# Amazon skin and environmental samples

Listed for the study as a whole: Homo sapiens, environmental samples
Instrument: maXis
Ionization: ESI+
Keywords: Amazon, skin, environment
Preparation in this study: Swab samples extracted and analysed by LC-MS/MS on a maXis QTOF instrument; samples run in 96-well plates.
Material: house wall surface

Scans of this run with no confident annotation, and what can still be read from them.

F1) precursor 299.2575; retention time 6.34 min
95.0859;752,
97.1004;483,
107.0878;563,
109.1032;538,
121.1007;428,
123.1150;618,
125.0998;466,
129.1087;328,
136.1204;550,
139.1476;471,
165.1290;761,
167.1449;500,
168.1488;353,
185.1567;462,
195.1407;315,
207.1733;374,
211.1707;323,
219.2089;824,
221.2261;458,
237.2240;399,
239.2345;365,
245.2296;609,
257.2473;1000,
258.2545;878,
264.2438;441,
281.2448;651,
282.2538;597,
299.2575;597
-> Mass differences fit C2H2O to 257.2473. Fragments: 257.2473 C16H33O2+, 139.1476 C10H19+, 97.1004 C7H13+, 95.0859 C7H11+. Ion formula C18H35O3+; adduct and structure open. May be an in-source fragment.

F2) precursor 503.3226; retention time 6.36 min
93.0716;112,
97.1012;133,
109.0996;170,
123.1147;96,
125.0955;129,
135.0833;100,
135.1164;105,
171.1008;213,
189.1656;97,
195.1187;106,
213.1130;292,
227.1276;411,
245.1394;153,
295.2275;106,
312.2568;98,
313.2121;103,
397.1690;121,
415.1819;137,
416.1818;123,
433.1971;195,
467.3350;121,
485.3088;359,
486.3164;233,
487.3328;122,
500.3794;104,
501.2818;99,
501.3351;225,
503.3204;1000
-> Tentative formulas, best first: C26H47O9+, score 0.86. If right, neutral C26H46O9, [M+H]+. If C26H47O9+: assigned ions: 485.3088 C26H45O8+, 227.1276 C12H19O4+, 213.1130 C11H17O4+. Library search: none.

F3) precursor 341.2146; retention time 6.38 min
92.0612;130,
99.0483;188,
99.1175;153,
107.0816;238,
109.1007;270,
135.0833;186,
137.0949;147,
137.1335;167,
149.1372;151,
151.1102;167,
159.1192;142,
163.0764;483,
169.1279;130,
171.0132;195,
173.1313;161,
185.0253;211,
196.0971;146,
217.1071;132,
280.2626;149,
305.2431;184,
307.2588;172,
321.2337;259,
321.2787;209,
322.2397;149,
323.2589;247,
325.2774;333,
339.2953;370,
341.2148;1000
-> Fragments with one fitting formula: 137.1335 C10H17+, 109.1007 C8H13+, 99.1175 C7H15+. Formula: undetermined. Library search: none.

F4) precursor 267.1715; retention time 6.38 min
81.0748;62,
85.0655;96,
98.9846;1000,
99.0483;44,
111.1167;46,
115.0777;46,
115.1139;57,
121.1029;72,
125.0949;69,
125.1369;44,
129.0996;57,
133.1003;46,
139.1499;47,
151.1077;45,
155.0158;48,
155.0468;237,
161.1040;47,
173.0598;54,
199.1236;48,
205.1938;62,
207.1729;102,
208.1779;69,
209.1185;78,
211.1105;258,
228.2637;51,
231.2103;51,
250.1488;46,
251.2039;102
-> Peaks explained: 211.1105 C8H20O4P+, 155.0468 C4H12O4P+, 98.9846 H4O4P+, 85.0655 C5H9O+. [M+H]+ of C12H27O4P; best candidate, uncertain: Tributyl phosphate, CCCCOP(=O)(OCCCC)OCCCC. Class: Organic phosphoric acids and derivatives.
Chance of each structure for C12H27O4P [M+H]+: 0.56 Tributyl phosphate, CCCCOP(=O)(OCCCC)OCCCC; 0.05 Triisobutyl phosphate, CC(C)COP(=O)(OCC(C)C)OCC(C)C; 0.39 none of these

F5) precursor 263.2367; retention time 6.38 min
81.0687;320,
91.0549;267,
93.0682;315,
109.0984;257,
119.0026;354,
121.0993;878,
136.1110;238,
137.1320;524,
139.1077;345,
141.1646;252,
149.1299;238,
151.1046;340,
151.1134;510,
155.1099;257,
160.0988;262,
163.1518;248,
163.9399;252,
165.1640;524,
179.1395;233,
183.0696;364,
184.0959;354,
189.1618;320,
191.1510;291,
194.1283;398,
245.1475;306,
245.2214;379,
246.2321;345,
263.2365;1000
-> Main product ions: 165.1640 C12H21+, 137.1320 C10H17+. Ion formula C18H31O+; adduct and structure open. Much of the strong signal is not assigned to this ion.

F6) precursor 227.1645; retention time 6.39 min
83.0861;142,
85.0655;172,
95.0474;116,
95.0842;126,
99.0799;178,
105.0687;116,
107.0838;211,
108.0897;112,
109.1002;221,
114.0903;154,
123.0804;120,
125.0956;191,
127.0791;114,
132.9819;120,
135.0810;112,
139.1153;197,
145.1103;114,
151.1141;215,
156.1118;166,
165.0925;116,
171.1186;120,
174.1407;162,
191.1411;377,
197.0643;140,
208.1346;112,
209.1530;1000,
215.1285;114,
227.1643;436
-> Mass differences fit H2O to 209.1530. Ion formula C13H23O3+; adduct and structure open. A better scan would help confirm this.

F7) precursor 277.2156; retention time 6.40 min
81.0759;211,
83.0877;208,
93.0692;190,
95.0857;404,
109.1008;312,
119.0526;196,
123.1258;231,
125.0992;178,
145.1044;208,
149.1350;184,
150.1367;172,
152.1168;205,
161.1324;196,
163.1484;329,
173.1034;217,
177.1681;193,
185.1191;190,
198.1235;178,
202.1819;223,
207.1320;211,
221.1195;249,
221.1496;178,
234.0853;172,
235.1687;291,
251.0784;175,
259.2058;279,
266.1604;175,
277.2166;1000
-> Mass differences fit H2O to 259.2058, C3H6 to 235.1687. Peaks explained: 163.1484 C12H19+, 109.1008 C8H13+, 95.0857 C7H11+. Tentative composition C18H29O2+. Much of the strong signal is not assigned to this ion.

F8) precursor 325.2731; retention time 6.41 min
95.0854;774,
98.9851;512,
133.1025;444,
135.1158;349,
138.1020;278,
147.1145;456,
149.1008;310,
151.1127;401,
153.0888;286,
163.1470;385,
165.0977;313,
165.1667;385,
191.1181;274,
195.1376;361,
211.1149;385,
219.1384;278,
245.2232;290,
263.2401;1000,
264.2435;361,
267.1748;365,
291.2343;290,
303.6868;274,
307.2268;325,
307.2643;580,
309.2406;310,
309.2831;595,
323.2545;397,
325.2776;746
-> Fragments with one fitting formula: 151.1127 C10H15O+, 95.0854 C7H11+. Formula: undetermined. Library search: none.

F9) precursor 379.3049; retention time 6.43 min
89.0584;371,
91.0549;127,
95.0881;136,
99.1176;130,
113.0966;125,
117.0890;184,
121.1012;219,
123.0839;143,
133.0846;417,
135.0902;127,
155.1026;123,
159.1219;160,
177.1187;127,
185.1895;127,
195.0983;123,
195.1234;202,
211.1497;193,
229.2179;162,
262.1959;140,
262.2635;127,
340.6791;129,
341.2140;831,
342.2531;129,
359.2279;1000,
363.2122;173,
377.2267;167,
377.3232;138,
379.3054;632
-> Tentative composition C20H43O6+. A better scan would help confirm this. Much of the strong signal is not assigned to this ion.

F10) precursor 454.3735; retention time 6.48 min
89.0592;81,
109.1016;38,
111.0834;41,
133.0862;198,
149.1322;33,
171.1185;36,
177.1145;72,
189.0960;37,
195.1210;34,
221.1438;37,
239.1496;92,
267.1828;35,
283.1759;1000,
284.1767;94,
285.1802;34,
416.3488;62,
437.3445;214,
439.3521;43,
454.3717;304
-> Mass differences fit NH3 to 437.3445. Tentative composition C23H52NO7+. This ion alone may not settle the call.

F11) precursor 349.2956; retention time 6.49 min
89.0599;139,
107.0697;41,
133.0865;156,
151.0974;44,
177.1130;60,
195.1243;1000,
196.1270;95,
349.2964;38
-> Tentative composition C19H41O5+. A better scan would help confirm this.

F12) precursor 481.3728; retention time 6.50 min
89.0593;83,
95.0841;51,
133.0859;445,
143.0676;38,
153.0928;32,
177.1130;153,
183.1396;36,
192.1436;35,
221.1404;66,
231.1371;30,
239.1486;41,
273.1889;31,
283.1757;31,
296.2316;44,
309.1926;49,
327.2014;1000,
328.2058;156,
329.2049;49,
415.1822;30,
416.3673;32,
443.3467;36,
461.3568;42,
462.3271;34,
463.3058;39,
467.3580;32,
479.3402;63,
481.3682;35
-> Tentative composition C25H53O8+. This ion alone may not settle the call.

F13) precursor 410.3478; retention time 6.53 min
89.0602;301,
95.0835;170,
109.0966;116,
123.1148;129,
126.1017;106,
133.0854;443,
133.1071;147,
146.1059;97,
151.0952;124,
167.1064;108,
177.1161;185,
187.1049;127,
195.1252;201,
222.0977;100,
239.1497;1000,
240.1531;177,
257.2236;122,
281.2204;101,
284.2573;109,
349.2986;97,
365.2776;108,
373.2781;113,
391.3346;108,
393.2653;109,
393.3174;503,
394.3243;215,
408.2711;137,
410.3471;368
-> Peaks explained: 239.1497 C10H23O6+, 167.1064 C10H15O2+. [M+NH4]+ of C21H44O6; a weak lead is 2-[2-[2-[2-(2-undecoxyethoxy)ethoxy]ethoxy]ethoxy]ethanol, CCCCCCCCCCCOCCOCCOCCOCCOCCO or something close to it.

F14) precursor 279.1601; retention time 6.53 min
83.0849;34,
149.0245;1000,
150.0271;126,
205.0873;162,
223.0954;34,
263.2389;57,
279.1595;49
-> Ion formula C16H23O4+; adduct and structure open. A better scan would help confirm this.

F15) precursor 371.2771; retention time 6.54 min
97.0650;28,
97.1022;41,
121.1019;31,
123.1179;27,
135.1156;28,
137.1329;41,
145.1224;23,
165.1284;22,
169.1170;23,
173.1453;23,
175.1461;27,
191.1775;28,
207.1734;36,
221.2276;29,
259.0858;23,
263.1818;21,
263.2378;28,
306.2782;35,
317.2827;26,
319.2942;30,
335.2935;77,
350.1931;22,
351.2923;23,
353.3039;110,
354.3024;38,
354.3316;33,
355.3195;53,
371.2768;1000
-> Tentative composition C19H40NaO5+. This ion alone may not settle the call.
